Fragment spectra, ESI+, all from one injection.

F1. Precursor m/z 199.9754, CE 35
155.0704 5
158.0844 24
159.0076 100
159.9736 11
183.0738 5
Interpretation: Likely inorganic or metal-containing ion. A better scan would help confirm this. Confidence 0.78. The spectrum may be mixed. Elutes at 870 s.

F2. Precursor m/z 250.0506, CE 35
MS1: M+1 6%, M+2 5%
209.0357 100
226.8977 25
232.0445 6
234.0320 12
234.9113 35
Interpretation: Likely inorganic or metal-containing ion. A better scan would help confirm this. Confidence 0.78. Elutes at 870 s.

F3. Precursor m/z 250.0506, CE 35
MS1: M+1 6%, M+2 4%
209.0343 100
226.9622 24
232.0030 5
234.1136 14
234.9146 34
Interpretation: Likely inorganic or metal-containing ion. A better scan would help confirm this. Confidence 0.78. Elutes at 873 s.

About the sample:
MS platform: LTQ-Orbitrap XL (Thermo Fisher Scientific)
Run details: blank injection
Study: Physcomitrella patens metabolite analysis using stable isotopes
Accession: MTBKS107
